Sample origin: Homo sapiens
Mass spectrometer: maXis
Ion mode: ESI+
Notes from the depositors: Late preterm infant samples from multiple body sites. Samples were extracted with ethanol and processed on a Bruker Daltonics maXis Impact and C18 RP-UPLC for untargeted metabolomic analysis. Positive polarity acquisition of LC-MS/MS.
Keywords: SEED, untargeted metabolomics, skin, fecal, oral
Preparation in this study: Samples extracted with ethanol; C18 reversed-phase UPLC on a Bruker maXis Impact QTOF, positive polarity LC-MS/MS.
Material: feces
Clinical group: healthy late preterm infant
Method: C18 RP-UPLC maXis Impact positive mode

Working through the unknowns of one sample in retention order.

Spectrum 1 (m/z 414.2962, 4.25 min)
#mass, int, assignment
107.085, 33, C8H11+
109.100, 21, C8H13+
119.085, 32, C9H11+
121.100, 31, C9H13+
131.085, 24, C10H11+
133.100, 36, C10H13+
135.115, 49, C10H15+
145.100, 34, C11H13+
147.115, 56, C11H15+
149.131, 36, C11H17+
158.080, 42, C7H12NO3+
159.115, 43, C12H15+
161.131, 40, C12H17+
173.130, 27, C13H17+
175.146, 32, C13H19+
177.125, 38, C12H17O+
187.146, 22, C14H19+
199.145, 24, C15H19+
201.161, 42, C15H21+
211.145, 19, C16H19+
213.162, 34, C16H21+
215.178, 42, C16H23+
227.176, 28, C17H23+
321.255, 83, C24H33+
322.256, 20, 
339.265, 100, C24H35O+
340.269, 21, 
414.296, 76, precursor
Annotation: Likely Glycoursodeoxycholic acid, CC(CCC(=O)NCC(=O)O)C1CCC2C3C(O)CC4CC(O)CCC4(C)C3CCC12C or a close isomer (C26H43NO5, [M+H-2H2O]+). Likely class: Steroids and steroid derivatives. Confidence 0.90.
Structure candidates for C26H43NO5 [M+H-2H2O]+, most likely first: 0.13 Glycoursodeoxycholic acid, CC(CCC(=O)NCC(=O)O)C1CCC2C3C(O)CC4CC(O)CCC4(C)C3CCC12C; 0.04 Glycohyodeoxycholic acid, CC(CCC(=O)NCC(=O)O)C1CCC2C3CC(O)C4CC(O)CCC4(C)C3CCC12C; 0.83 none of these

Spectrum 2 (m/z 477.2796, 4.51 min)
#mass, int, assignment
95.085, 5, C7H11+
105.033, 16, C7H5O+
163.074, 100, C10H11O2+
164.077, 14, 
173.131, 4, C13H17+
187.148, 5, C14H19+
201.161, 5, C15H21+
239.125, 19, C13H19O4+
261.106, 5, 
283.238, 21, C21H31+
284.244, 6, 
Annotation: Best ion formula, uncertain: C27H41O7+. This scan alone may not settle the call. Confidence 0.69.

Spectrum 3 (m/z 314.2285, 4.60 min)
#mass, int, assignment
85.029, 13, C4H5O2+
105.033, 35, C7H5O+
106.037, 4, 
149.058, 100, C9H9O2+
150.062, 9, 
209.056, 15, 
Annotation: Best ion formula, uncertain: C17H32NO4+. This scan alone may not settle the call. Confidence 0.74.

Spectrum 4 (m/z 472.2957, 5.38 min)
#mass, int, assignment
81.070, 7, C6H9+
95.084, 7, 
105.031, 5, 
109.099, 6, 
119.084, 8, 
121.100, 6, 
125.092, 5, C6H14NaO+
133.063, 5, 
133.099, 9, 
135.114, 5, 
147.116, 6, C11H15+
165.094, 5, 
213.162, 5, 
227.129, 5, C12H19O4+
233.075, 28, C11H14NaO4+
233.149, 6, C13H22NaO2+
234.079, 5, 
261.107, 100, C13H18NaO4+
262.108, 16, 
265.135, 6, 
381.307, 19, C25H42NaO+
382.315, 8, 
399.324, 14, 
454.299, 5, 
469.139, 7, 
469.300, 6, 
470.298, 6, 
472.297, 62, precursor
Annotation: Tentatively Glycoursodeoxycholic acid, CC(CCC(=O)NCC(=O)O)C1CCC2C3C(O)CC4CC(O)CCC4(C)C3CCC12C or a related isomer (C26H43NO5, [M+Na]+). Another ion of the same compound would help confirm this. Confidence 0.67.

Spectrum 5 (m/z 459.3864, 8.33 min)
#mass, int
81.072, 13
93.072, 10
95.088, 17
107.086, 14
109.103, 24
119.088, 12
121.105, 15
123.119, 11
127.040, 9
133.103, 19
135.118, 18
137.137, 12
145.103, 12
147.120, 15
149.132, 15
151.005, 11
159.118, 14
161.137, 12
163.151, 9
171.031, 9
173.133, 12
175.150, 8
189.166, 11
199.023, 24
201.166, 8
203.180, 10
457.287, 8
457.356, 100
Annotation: Best ion formula, uncertain: C30H51O3+. Some main peaks are unassigned, so the spectrum may be mixed.
